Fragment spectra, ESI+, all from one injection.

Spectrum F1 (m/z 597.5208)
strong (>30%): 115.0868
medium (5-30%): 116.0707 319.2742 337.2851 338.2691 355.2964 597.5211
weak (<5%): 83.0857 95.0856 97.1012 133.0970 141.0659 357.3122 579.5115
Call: Ion C35H69N2O5+, likely [M+H]+ of C35H68N2O5; structure open. Class: Carboxylic acids and derivatives. RT = 13.0 min.
Assigned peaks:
- 597.5211 C35H69N2O5+ (precursor)
- 355.2964 C20H39N2O3+
- 338.2691 C20H36NO3+
- 337.2851 C20H37N2O2+
- 319.2742 C20H35N2O+
- 116.0707 C5H10NO2+
- 115.0868 C5H11N2O+
Chance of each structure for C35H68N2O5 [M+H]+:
- CCCCCCCCCCCCC(CC(=O)NC(CCCN)C(=O)O)OC(=O)CCCCCCCCCCCC(C)C (in silico) 7%
- CC(C)CCCCCCCCCCCC(=O)OC(CCCCCCCCCC(C)C)CC(=O)NC(CCCN)C(=O)O (in silico) 5%
- none of these 88%

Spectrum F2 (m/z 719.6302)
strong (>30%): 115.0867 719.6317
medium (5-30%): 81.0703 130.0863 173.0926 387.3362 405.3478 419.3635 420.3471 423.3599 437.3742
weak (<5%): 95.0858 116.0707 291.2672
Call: Tentatively CCCCCCCC=CCC=CCCCCCCCCCCCCCC(=O)OC(CCCCCC)CCCCCC(=O)NC(CCCN)C(=O)O or a related isomer (C44H82N2O5, [M+H]+). RT = 13.0 min.
Assigned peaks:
- 719.6317 C44H83N2O5+ (precursor)
- 437.3742 C26H49N2O3+
- 423.3599 C25H47N2O3+
- 420.3471 C26H46NO3+
- 419.3635 C26H47N2O2+
- 405.3478 C25H45N2O2+
- 387.3362 C25H43N2O+
- 173.0926 C7H13N2O3+
- 130.0863 C6H12NO2+
- 115.0867 C5H11N2O+
- 95.0858 C7H11+
- 81.0703 C6H9+

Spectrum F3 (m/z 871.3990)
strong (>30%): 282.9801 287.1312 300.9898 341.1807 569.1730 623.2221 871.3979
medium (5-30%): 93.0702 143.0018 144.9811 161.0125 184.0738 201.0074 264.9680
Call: Low-mass fragments fit 93.0702 C7H9+. RT = 13.1 min

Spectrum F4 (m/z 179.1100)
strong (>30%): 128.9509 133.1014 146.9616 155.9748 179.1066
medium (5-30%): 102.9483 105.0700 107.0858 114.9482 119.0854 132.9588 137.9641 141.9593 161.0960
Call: Not annotated. RT = 13.5 min

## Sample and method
Organism or sample type: Pseudo-nitzschia hasleana
Mass spectrometer: Q-Exactive
Study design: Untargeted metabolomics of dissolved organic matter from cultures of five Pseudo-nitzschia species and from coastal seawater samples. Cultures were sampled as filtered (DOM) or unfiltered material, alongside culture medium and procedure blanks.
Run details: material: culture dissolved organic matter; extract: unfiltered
Data set: Pseudonitzschia Metabolomes
